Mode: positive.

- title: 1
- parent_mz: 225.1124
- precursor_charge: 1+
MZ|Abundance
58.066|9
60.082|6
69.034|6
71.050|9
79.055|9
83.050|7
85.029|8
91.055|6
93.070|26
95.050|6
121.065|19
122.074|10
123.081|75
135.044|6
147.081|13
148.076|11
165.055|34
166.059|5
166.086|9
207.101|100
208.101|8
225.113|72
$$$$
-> Composition C12H17O4+; not identified further. Elutes at 113 s.
Fragment ions: 225.113 C12H17O4+ (precursor); 165.055 C9H9O3+ (loss of C3H8O); 147.081 C10H11O+ (loss of C2H6O3); 135.044 C8H7O2+ (loss of C4H10O2); 121.065 C8H9O+; 95.050 C6H7O+; 93.070 C7H9+; 91.055 C7H7+; 85.029 C4H5O2+; 83.050 C5H7O+; 79.055 C6H7+; 71.050 C4H7O+; 69.034 C4H5O+

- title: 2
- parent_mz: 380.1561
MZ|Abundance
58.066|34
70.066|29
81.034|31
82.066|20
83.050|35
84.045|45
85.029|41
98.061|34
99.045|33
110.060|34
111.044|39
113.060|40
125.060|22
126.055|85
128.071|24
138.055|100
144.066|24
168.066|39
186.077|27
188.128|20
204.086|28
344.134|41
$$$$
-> Best ion formula, uncertain: C15H26NO10+. Elutes at 115 s.
Fragment ions: 344.134 C15H22NO8+ (loss of 2 H2O); 204.086 C8H14NO5+; 188.128 C9H18NO3+; 186.077 C8H12NO4+; 168.066 C8H10NO3+; 144.066 C6H10NO3+; 138.055 C7H8NO2+; 128.071 C6H10NO2+; 126.055 C6H8NO2+; 125.060 C7H9O2+; 113.060 C6H9O2+; 111.044 C6H7O2+; 110.060 C6H8NO+; 99.045 C5H7O2+; 98.061 C5H8NO+; 85.029 C4H5O2+; 84.045 C4H6NO+; 83.050 C5H7O+; 82.066 C5H8N+; 81.034 C5H5O+; 70.066 C4H8N+; 58.066 C3H8N+

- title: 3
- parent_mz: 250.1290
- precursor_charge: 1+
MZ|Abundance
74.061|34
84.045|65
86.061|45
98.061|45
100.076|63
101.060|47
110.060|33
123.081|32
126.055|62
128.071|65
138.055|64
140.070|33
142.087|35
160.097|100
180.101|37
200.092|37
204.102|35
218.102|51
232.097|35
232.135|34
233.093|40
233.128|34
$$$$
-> C10H20NO6+; most likely C10H19NO6 as [M+H]+. No structure assigned. Elutes at 119 s.
Fragment ions: 218.102 C9H16NO5+ (loss of CH4O); 200.092 C9H14NO4+ (loss of CH6O2); 160.097 C7H14NO3+ (loss of C3H6O3); 142.087 C7H12NO2+; 140.070 C7H10NO2+; 138.055 C7H8NO2+; 128.071 C6H10NO2+; 126.055 C6H8NO2+; 110.060 C6H8NO+; 101.060 C5H9O2+; 100.076 C5H10NO+; 98.061 C5H8NO+; 86.061 C4H8NO+; 84.045 C4H6NO+; 74.061 C3H8NO+

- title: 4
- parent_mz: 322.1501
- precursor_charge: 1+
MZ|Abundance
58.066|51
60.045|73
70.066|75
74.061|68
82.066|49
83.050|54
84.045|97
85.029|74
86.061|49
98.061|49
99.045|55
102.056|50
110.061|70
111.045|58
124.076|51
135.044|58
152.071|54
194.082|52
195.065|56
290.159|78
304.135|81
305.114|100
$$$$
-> Best ion formula, uncertain: C13H24NO8+. Elutes at 122 s.
Fragment ions: 195.065 C10H11O4+; 194.082 C10H12NO3+; 152.071 C8H10NO2+; 135.044 C8H7O2+; 124.076 C7H10NO+; 111.045 C6H7O2+; 110.061 C6H8NO+; 102.056 C4H8NO2+; 99.045 C5H7O2+; 98.061 C5H8NO+; 86.061 C4H8NO+; 85.029 C4H5O2+; 84.045 C4H6NO+; 83.050 C5H7O+; 82.066 C5H8N+; 74.061 C3H8NO+; 70.066 C4H8N+; 60.045 C2H6NO+; 58.066 C3H8N+

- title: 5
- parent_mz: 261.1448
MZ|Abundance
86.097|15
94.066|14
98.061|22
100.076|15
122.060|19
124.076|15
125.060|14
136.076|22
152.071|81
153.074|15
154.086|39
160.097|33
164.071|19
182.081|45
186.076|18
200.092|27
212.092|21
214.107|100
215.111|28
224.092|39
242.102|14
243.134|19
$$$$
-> Best ion formula, uncertain: C11H21N2O5+. Elutes at 125 s.
Fragment ions: 243.134 C11H19N2O4+ (loss of H2O); 214.107 C10H16NO4+ (loss of CH5NO); 212.092 C10H14NO4+ (loss of CH7NO); 200.092 C9H14NO4+ (loss of C2H7NO); 186.076 C8H12NO4+ (loss of C3H9NO); 182.081 C9H12NO3+ (loss of C2H9NO2); 164.071 C9H10NO2+ (loss of C2H11NO3); 160.097 C7H14NO3+; 154.086 C8H12NO2+; 152.071 C8H10NO2+; 136.076 C8H10NO+; 125.060 C7H9O2+; 124.076 C7H10NO+; 122.060 C7H8NO+; 100.076 C5H10NO+; 98.061 C5H8NO+; 94.066 C6H8N+; 86.097 C5H12N+

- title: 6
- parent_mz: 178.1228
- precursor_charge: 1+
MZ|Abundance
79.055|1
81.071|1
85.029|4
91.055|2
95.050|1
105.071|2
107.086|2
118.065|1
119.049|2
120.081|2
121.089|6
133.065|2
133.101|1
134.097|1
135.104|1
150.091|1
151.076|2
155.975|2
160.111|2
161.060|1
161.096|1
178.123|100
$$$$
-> C11H16NO+; most likely C11H15NO as [M+H]+. No structure assigned. Elutes at 125 s.
Fragment ions: 178.123 C11H16NO+ (precursor); 161.096 C11H13O+ (loss of NH3); 150.091 C9H12NO+ (loss of C2H4); 135.104 C9H13N+•; 134.097 C9H12N+ (loss of C2H4O); 133.065 C9H9O+ (loss of C2H7N); 120.081 C8H10N+ (loss of C3H6O); 119.049 C8H7O+ (loss of C3H9N); 118.065 C8H8N+ (loss of C3H8O); 107.086 C8H11+ (loss of C3H5NO); 105.071 C8H9+ (loss of C3H7NO); 95.050 C6H7O+ (loss of C5H9N); 91.055 C7H7+ (loss of C4H9NO); 81.071 C6H9+ (loss of C5H7NO); 79.055 C6H7+ (loss of C5H9NO)

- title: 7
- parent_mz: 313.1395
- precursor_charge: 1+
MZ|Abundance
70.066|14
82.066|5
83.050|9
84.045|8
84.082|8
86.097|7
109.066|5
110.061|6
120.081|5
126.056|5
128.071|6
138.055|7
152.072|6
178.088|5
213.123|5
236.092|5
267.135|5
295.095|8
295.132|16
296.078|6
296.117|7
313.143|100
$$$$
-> Precursor loses CH2O2 to 267.135, C8H13NO5 to 110.061. By mass alone: 152.072 C8H10NO2+, 128.071 C6H10NO2+, 126.056 C6H8NO2+, 120.081 C8H10N+, 110.061 C6H8NO+, 109.066 C7H9O+, 86.097 C5H12N+, 84.082 C5H10N+, 84.045 C4H6NO+, 83.050 C5H7O+, 82.066 C5H8N+, 70.066 C4H8N+. Possible markers: 120.081 (phenylalanine immonium), 86.097 (leucine or isoleucine immonium), 84.082 (lysine or pipecolate immonium). No confident formula. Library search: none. Elutes at 126 s.

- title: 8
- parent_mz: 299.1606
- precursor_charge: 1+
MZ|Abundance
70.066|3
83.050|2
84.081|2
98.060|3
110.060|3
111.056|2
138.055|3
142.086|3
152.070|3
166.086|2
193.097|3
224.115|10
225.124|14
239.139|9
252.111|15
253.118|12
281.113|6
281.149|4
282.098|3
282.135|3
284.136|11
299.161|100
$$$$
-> Best ion formula, uncertain: C14H23N2O5+. Elutes at 129 s.
Fragment ions: 299.161 C14H23N2O5+ (precursor); 284.136 C13H20N2O5+•; 282.135 C14H20NO5+ (loss of NH3); 281.149 C14H21N2O4+ (loss of H2O); 252.111 C12H16N2O4+•; 239.139 C12H19N2O3+ (loss of C2H4O2); 225.124 C11H17N2O3+ (loss of C3H6O2); 224.115 C11H16N2O3+•; 193.097 C10H13N2O2+; 152.070 C8H10NO2+; 142.086 C7H12NO2+; 138.055 C7H8NO2+; 111.056 C5H7N2O+; 110.060 C6H8NO+; 98.060 C5H8NO+; 84.081 C5H10N+; 83.050 C5H7O+; 70.066 C4H8N+

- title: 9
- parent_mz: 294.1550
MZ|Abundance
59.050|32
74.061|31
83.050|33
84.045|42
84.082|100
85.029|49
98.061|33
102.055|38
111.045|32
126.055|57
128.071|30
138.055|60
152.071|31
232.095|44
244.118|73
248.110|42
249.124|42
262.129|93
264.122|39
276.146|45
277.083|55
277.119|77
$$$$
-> C12H24NO7+; most likely C12H23NO7 as [M+H]+. No structure assigned. Elutes at 131 s.
Fragment ions: 276.146 C12H22NO6+ (loss of H2O); 262.129 C11H20NO6+ (loss of CH4O); 244.118 C11H18NO5+ (loss of CH6O2); 152.071 C8H10NO2+; 138.055 C7H8NO2+; 128.071 C6H10NO2+; 126.055 C6H8NO2+; 111.045 C6H7O2+; 102.055 C4H8NO2+; 98.061 C5H8NO+; 85.029 C4H5O2+; 84.082 C5H10N+; 84.045 C4H6NO+; 83.050 C5H7O+; 74.061 C3H8NO+; 59.050 C3H7O+

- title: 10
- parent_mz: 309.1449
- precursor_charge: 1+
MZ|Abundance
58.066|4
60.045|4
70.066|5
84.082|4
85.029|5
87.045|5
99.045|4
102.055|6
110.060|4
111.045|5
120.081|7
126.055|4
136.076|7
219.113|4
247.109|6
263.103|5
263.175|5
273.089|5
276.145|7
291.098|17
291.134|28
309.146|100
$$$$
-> Best ion formula, uncertain: C15H21N2O5+. Elutes at 135 s.
Fragment ions: 309.146 C15H21N2O5+ (precursor); 291.134 C15H19N2O4+ (loss of H2O); 263.103 C13H15N2O4+ (loss of C2H6O); 247.109 C13H15N2O3+ (loss of C2H6O2); 219.113 C12H15N2O2+ (loss of C3H6O3); 136.076 C8H10NO+; 126.055 C6H8NO2+; 120.081 C8H10N+; 111.045 C6H7O2+; 110.060 C6H8NO+; 102.055 C4H8NO2+; 99.045 C5H7O2+; 87.045 C4H7O2+; 85.029 C4H5O2+; 84.082 C5H10N+; 70.066 C4H8N+; 60.045 C2H6NO+; 58.066 C3H8N+

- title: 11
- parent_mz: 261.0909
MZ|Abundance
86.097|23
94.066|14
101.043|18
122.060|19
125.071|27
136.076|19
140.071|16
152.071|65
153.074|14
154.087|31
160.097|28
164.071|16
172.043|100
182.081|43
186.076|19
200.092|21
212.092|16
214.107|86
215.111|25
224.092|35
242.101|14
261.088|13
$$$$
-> Best ion formula, uncertain: C10H17N2O4S+. The call may need more than this one scan. Elutes at 138 s.
Fragment ions: 261.088 C10H17N2O4S+ (precursor); 214.107 C10H16NO4+ (loss of HNS); 212.092 C10H14NO4+ (loss of H3NS); 200.092 C9H14NO4+ (loss of CH3NS); 186.076 C8H12NO4+ (loss of C2H5NS); 182.081 C9H12NO3+ (loss of CH5NOS); 172.043 C7H10NO2S+ (loss of C3H7NO2); 164.071 C9H10NO2+ (loss of CH7NO2S); 160.097 C7H14NO3+; 154.087 C8H12NO2+; 152.071 C8H10NO2+; 140.071 C7H10NO2+; 136.076 C8H10NO+; 125.071 C6H9N2O+; 122.060 C7H8NO+; 101.043 C5H9S+; 94.066 C6H8N+; 86.097 C5H12N+

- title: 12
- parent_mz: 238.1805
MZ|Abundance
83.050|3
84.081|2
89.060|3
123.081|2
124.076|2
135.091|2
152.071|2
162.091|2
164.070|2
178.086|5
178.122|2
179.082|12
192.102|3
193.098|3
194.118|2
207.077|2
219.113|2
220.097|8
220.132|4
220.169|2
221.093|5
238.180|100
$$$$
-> Best ion formula, uncertain: C14H24NO2+. Elutes at 142 s.

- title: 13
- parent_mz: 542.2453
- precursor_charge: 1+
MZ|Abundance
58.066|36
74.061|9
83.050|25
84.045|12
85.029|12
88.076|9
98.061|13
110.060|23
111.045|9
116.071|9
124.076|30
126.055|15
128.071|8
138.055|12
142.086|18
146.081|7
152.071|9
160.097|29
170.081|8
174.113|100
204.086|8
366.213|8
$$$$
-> Candidate ion formulas, none certain: C22H40NO14+ (96% of fragment height); C26H40NO9S+ (100% of fragment height). If C22H40NO14+: fragment formulas: 366.213 C16H32NO8+, 174.113 C8H16NO3+, 170.081 C8H12NO3+, 160.097 C7H14NO3+, 152.071 C8H10NO2+, 111.045 C6H7O2+, 85.029 C4H5O2+, 83.050 C5H7O+. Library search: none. Elutes at 146 s.

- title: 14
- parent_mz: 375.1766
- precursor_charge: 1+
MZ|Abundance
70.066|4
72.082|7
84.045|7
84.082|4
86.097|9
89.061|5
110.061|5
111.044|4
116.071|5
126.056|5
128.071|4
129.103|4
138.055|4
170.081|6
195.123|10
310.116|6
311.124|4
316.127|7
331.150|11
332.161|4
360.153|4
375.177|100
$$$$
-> Composition C16H27N2O8+; not identified further. A better scan would help confirm this. Elutes at 149 s.
Fragment ions: 375.177 C16H27N2O8+ (precursor); 360.153 C15H24N2O8+•; 332.161 C14H24N2O7+•; 331.150 C14H23N2O7+ (loss of C2H4O); 316.127 C13H20N2O7+•; 311.124 C14H19N2O6+ (loss of C2H8O2); 310.116 C14H18N2O6+•; 195.123 C8H19O5+; 170.081 C8H12NO3+; 138.055 C7H8NO2+; 129.103 C6H13N2O+; 128.071 C6H10NO2+; 126.056 C6H8NO2+; 116.071 C5H10NO2+; 111.044 C6H7O2+; 110.061 C6H8NO+; 89.061 C4H9O2+; 86.097 C5H12N+; 84.082 C5H10N+; 84.045 C4H6NO+; 72.082 C4H10N+; 70.066 C4H8N+

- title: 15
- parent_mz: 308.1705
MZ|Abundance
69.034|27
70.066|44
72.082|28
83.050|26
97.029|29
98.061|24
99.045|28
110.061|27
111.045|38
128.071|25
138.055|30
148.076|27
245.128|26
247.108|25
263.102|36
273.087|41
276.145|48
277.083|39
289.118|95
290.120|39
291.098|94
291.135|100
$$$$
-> Best ion formula, uncertain: C13H26NO7+. The call may need more than this one scan. Elutes at 152 s.
Fragment ions: 276.145 C12H22NO6+ (loss of CH4O); 111.045 C6H7O2+; 99.045 C5H7O2+; 97.029 C5H5O2+; 83.050 C5H7O+; 69.034 C4H5O+

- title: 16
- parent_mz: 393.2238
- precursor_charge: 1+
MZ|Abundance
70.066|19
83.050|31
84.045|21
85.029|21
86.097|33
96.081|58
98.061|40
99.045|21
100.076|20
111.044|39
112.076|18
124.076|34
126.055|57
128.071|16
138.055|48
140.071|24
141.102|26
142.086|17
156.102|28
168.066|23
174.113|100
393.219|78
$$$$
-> By mass alone: 100.076 C5H10NO+, 99.045 C5H7O2+, 98.061 C5H8NO+, 96.081 C6H10N+, 86.097 C5H12N+, 85.029 C4H5O2+, 84.045 C4H6NO+, 83.050 C5H7O+, 70.066 C4H8N+. Possible markers: 86.097 (leucine or isoleucine immonium), 84.045 (glutamate or glutamine fragment), 70.066 (proline immonium). Candidate ion formulas, none certain: C17H33N2O8+ (100% of fragment height). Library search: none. Elutes at 154 s.

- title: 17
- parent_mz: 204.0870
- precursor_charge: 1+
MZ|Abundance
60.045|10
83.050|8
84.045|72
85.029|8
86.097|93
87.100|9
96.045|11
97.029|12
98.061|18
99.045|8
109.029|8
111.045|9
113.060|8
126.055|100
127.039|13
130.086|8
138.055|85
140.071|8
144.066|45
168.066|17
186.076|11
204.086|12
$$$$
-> Likely N-acetylglucosamine, CC(=O)NC1C(O)OC(CO)C(O)C1O or a close isomer (C8H15NO6, [M+H-H2O]+). Elutes at 154 s.
Fragment ions: 204.086 C8H14NO5+ (precursor); 186.076 C8H12NO4+ (loss of H2O); 168.066 C8H10NO3+ (loss of 2 H2O); 144.066 C6H10NO3+ (loss of C2H4O2); 140.071 C7H10NO2+ (loss of CH2O2 + H2O); 138.055 C7H8NO2+ (loss of CH6O3); 130.086 C6H12NO2+ (loss of C2H2O3); 127.039 C6H7O3+ (loss of C2H7NO2); 126.055 C6H8NO2+ (loss of C2H6O3); 113.060 C6H9O2+ (loss of C2H5NO3); 111.045 C6H7O2+ (loss of C2H7NO3); 109.029 C6H5O2+ (loss of C2H9NO3); 99.045 C5H7O2+; 98.061 C5H8NO+; 97.029 C5H5O2+; 96.045 C5H6NO+; 86.097 C5H12N+; 85.029 C4H5O2+; 84.045 C4H6NO+; 83.050 C5H7O+; 60.045 C2H6NO+
Ranked candidates for C8H15NO6 [M+H-H2O]+: N-acetylglucosamine, CC(=O)NC1C(O)OC(CO)C(O)C1O: 22%; N-Acetyl-D-Mannosamine, CC(=O)NC(C=O)C(O)C(O)C(O)CO: 5%; none of these: 73%

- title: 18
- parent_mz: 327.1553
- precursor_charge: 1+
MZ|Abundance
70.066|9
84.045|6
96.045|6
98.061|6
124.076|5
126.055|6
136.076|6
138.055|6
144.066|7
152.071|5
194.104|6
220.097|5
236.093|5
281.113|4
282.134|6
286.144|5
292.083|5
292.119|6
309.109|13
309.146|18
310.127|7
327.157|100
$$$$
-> C15H23N2O6+; most likely C15H22N2O6 as [M+H]+. No structure assigned. Elutes at 160 s.
Fragment ions: 327.157 C15H23N2O6+ (precursor); 309.146 C15H21N2O5+ (loss of H2O); 292.119 C15H18NO5+ (loss of H2O + NH3); 286.144 C14H22O6+•; 282.134 C14H20NO5+ (loss of CH3NO); 281.113 C13H17N2O5+ (loss of C2H6O); 236.093 C12H14NO4+ (loss of C3H9NO2); 220.097 C12H14NO3+; 194.104 C7H16NO5+; 152.071 C8H10NO2+; 144.066 C6H10NO3+; 138.055 C7H8NO2+; 136.076 C8H10NO+; 126.055 C6H8NO2+; 124.076 C7H10NO+; 98.061 C5H8NO+; 96.045 C5H6NO+; 84.045 C4H6NO+; 70.066 C4H8N+

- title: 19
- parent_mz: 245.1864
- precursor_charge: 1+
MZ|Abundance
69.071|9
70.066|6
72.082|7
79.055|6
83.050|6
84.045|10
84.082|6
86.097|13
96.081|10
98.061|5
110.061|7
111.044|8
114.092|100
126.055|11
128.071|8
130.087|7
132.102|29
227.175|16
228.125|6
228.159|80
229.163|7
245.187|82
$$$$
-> Likely N-(6-aminohexanoyl)-6-aminohexanoic acid, NCCCCCC(=O)NCCCCCC(=O)O (C12H24N2O3, [M+H]+). Elutes at 162 s.
Fragment ions: 245.187 C12H25N2O3+ (precursor); 228.159 C12H22NO3+ (loss of NH3); 227.175 C12H23N2O2+ (loss of H2O); 132.102 C6H14NO2+ (*NCCCCCC(=O)O); 130.087 C6H12NO2+ (*NCCCCCC(=O)O); 128.071 C6H10NO2+; 126.055 C6H8NO2+; 114.092 C6H12NO+ (*C(=O)CCCCCN); 111.044 C6H7O2+; 110.061 C6H8NO+; 98.061 C5H8NO+; 96.081 C6H10N+; 86.097 C5H12N+ (*CCCCCN); 84.082 C5H10N+; 84.045 C4H6NO+; 83.050 C5H7O+; 79.055 C6H7+; 72.082 C4H10N+ (*CCCCN); 70.066 C4H8N+; 69.071 C5H9+
Ranked candidates for C12H24N2O3 [M+H]+: N-(6-aminohexanoyl)-6-aminohexanoic acid, NCCCCCC(=O)NCCCCCC(=O)O: 70%; none of these: 30%

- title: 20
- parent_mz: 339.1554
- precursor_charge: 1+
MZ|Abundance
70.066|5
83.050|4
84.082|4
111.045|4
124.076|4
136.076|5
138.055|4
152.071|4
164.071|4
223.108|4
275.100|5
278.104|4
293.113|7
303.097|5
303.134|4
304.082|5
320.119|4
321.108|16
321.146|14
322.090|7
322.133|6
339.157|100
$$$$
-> Best ion formula, uncertain: C16H23N2O6+. Elutes at 166 s.
Fragment ions: 339.157 C16H23N2O6+ (precursor); 321.146 C16H21N2O5+ (loss of H2O); 303.134 C16H19N2O4+ (loss of 2 H2O); 293.113 C14H17N2O5+ (loss of C2H6O); 278.104 C14H16NO5+ (loss of C2H7NO); 223.108 C11H15N2O3+; 164.071 C9H10NO2+; 152.071 C8H10NO2+; 138.055 C7H8NO2+; 136.076 C8H10NO+; 124.076 C7H10NO+; 111.045 C6H7O2+; 84.082 C5H10N+; 83.050 C5H7O+; 70.066 C4H8N+
Ranked candidates for C16H22N2O6 [M+H]+: O=C1C2CC3C(=O)N(CCCO)C(=O)C3CC2C(=O)N1CCCO: 18%; none of these: 82%

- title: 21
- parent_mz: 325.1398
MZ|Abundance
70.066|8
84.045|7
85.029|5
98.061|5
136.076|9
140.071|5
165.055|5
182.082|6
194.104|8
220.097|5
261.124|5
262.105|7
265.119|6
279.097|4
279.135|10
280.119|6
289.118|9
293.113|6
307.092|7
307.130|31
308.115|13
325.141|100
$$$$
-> C15H21N2O6+; most likely C15H20N2O6 as [M+H]+. No structure assigned. Elutes at 170 s.
Fragment ions: 325.141 C15H21N2O6+ (precursor); 308.115 C15H18NO6+ (loss of NH3); 307.130 C15H19N2O5+ (loss of H2O); 293.113 C14H17N2O5+ (loss of CH4O); 289.118 C15H17N2O4+ (loss of 2 H2O); 280.119 C14H18NO5+ (loss of CH3NO); 279.135 C14H19N2O4+ (loss of CH2O2); 279.097 C13H15N2O5+ (loss of C2H6O); 265.119 C13H17N2O4+ (loss of C2H4O2); 261.124 C14H17N2O3+ (loss of CH2O2 + H2O); 220.097 C12H14NO3+; 194.104 C7H16NO5+; 182.082 C9H12NO3+; 165.055 C9H9O3+; 140.071 C7H10NO2+; 136.076 C8H10NO+; 98.061 C5H8NO+; 85.029 C4H5O2+; 84.045 C4H6NO+; 70.066 C4H8N+

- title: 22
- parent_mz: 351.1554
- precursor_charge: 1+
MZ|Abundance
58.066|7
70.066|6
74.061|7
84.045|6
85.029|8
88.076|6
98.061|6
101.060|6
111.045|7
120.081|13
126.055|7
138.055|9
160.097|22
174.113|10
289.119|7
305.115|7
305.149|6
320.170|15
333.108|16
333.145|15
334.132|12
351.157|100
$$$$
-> Best ion formula, uncertain: C17H23N2O6+. Elutes at 171 s.
Fragment ions: 351.157 C17H23N2O6+ (precursor); 333.145 C17H21N2O5+ (loss of H2O); 305.149 C16H21N2O4+ (loss of CH2O2); 305.115 C15H17N2O5+ (loss of C2H6O); 289.119 C15H17N2O4+ (loss of C2H6O2); 174.113 C8H16NO3+; 160.097 C7H14NO3+; 138.055 C7H8NO2+; 126.055 C6H8NO2+; 120.081 C8H10N+; 111.045 C6H7O2+; 101.060 C5H9O2+; 98.061 C5H8NO+; 88.076 C4H10NO+; 85.029 C4H5O2+; 84.045 C4H6NO+; 74.061 C3H8NO+; 70.066 C4H8N+; 58.066 C3H8N+

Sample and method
Listed for the study as a whole: Synechococcus, environmental samples
Instrument: Q Exactive
Sample: method: Pos mode, MS2; material: marine DOM
Dataset: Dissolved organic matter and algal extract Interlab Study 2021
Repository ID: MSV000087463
